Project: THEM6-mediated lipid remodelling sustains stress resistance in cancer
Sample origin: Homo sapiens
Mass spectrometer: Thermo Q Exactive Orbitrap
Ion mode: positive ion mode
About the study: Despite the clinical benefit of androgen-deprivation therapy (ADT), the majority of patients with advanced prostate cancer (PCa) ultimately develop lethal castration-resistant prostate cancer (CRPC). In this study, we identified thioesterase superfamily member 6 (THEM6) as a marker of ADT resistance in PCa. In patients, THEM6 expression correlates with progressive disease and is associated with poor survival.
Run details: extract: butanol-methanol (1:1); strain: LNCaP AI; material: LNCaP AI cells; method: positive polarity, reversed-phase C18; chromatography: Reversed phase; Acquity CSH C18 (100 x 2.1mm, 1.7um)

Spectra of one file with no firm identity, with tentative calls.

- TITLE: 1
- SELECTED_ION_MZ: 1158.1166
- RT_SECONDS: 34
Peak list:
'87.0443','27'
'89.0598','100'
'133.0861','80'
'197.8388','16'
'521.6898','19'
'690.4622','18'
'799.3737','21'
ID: Fragments with one fitting formula: 133.0861 C6H13O3+, 89.0598 C4H9O2+, 87.0443 C4H7O2+.

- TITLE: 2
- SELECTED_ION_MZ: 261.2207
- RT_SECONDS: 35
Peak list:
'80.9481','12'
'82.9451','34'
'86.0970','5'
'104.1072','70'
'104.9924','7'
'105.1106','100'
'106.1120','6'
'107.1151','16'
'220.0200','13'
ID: Unassigned.

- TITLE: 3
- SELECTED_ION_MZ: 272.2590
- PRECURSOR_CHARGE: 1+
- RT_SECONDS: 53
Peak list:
'58.0656','1' <C3H8N+>
'104.0709','6' <C4H10NO2+ (C12H24 lost)>
'126.1406','1'
'144.0997','1'
'179.1603','1'
'200.1955','1'
'228.0887','1'
'272.2587','100' <precursor>
ID: C16H34NO2+; most likely C16H33NO2 as [M+H]+. No structure assigned. Confidence 0.89.
Possible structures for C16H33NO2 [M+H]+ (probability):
0.40 2-(Dodecyldimethylammonio)acetate, CCCCCCCCCCCC[N+](C)(C)CC(=O)[O-]
0.06 dodecyl 2-(dimethylamino)acetate, CCCCCCCCCCCCOC(=O)CN(C)C
0.54 something else

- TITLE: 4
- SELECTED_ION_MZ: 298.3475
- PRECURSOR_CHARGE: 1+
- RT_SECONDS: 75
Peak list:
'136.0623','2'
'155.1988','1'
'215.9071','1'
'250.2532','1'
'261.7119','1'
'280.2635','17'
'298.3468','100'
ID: Ion formula probably C20H44N+.

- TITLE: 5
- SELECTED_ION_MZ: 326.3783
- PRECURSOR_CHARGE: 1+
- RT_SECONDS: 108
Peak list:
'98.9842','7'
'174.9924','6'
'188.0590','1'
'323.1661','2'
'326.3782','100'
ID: Ion formula probably C22H48N+.

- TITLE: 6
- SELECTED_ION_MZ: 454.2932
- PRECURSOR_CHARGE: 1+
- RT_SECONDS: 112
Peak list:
'59.6672','5'
'62.0604','13' <C2H8NO+>
'62.1433','5'
'82.5416','5'
'119.6350','5'
'155.2144','6'
'191.3243','6'
'313.2740','100' <C19H37O3+ (C2H8NO4P lost)>
'438.5008','6'
ID: Likely the lipid LPE 16:0 (C21H44NO7P, [M+H]+). Confidence 0.81.

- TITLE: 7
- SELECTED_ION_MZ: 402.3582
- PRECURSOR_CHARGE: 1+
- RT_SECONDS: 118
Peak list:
'283.2636','100' <C18H35O2+ (C5H13NO2 lost)>
'402.3581','59' <precursor>
ID: Ion formula probably C23H48NO4+. Confidence 0.68.

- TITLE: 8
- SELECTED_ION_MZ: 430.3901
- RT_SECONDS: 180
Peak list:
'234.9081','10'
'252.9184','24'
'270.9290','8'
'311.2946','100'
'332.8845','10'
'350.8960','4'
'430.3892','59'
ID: Candidate ion formulas, none certain: C25H52NO4+ 0.28.

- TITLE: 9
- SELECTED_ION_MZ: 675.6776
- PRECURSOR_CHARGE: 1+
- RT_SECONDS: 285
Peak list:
'52.9537','6'
'58.0901','6'
'70.9381','6'
'74.0627','6'
'123.1178','8' <C9H15+>
'182.0336','8'
'239.9056','8'
'264.9860','8'
'280.3496','8'
'282.7820','10'
'303.3048','15' <C22H39+>
'321.3149','39' <C22H41O+>
'338.3415','100' <C22H44NO+>
ID: Likely the lipid FA 22:1 amide (C22H43NO, [2M+H]+). This ion alone may not settle the call. Confidence 0.88.

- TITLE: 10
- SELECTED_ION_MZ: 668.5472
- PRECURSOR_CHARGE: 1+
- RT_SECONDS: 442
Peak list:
'89.9504','4'
'152.1883','5'
'250.2531','100' <C17H32N+>
'301.2172','5' <C20H29O2+>
ID: Likely the lipid HexCer 33:1;O2 (C39H75NO8, [M+H-H2O]+). Confidence 0.82.

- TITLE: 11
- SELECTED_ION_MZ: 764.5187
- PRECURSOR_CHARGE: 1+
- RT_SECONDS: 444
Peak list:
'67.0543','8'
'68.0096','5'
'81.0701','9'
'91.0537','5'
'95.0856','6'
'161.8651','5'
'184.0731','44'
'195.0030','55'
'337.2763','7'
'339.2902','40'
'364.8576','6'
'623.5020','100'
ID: Fragments with one fitting formula: 95.0856 C7H11+, 81.0701 C6H9+, 67.0543 C5H7+.

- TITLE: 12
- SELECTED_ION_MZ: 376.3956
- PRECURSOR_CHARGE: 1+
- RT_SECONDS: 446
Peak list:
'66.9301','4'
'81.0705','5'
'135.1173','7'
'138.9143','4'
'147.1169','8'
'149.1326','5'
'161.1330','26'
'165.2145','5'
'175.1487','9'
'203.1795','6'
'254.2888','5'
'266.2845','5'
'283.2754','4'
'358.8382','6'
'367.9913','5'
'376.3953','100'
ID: Candidate ion formulas, none certain: C26H50N+ 0.59. Assuming C26H50N+: assigned ions: 266.2845 C18H36N+, 203.1795 C15H23+, 175.1487 C13H19+, 161.1330 C12H17+, 149.1326 C11H17+, 147.1169 C11H15+, 135.1173 C10H15+, 81.0705 C6H9+.

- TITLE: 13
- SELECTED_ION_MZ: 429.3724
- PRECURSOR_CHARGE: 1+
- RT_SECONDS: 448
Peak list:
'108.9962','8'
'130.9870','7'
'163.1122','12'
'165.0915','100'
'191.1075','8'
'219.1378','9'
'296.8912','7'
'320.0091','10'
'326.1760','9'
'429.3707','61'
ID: Candidate ion formulas, none certain: C29H49O2+ 0.42. Fragments with one fitting formula: 163.1122 C11H15O+.

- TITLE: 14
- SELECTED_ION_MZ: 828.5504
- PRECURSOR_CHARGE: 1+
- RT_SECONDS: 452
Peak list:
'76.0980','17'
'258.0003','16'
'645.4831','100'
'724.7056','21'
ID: Likely the lipid PC 38:6 (C46H80NO8P, [M+Na]+). This ion alone may not settle the call. Confidence 0.78.

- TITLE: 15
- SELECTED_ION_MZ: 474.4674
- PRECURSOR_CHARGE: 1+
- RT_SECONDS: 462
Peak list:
'53.0507','11'
'57.0404','11'
'65.9372','11'
'76.9797','12'
'149.9684','13'
'236.2372','100' <C16H30N+>
'264.2682','90' <C18H34N+>
'377.8150','13'
'397.4757','12'
ID: Ion formula probably C32H60NO+. Confidence 0.80.

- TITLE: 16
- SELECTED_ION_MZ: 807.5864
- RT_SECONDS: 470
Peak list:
'59.0608','4' <C2H7N2+>
'184.0737','100' <C5H15NO4P+>
ID: Ion formula probably C42H84N2O10P+. This ion alone may not settle the call. Confidence 0.60.

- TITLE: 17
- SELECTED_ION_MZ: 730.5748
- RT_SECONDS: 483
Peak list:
'184.0736','100' <C5H15NO4P+>
ID: Ion formula probably C41H81NO7P+.

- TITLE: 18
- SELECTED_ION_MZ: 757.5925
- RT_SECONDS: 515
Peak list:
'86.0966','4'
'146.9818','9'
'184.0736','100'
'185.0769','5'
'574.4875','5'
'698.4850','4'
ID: Ion formula probably C43H83NO7P+.

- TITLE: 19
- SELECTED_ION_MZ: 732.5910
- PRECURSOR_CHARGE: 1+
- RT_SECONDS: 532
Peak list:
'184.0737','100' <C5H15NO4P+>
ID: C41H83NO7P+; most likely C41H82NO7P as [M+H]+. No structure assigned. This scan alone may not settle the call. Confidence 0.88.
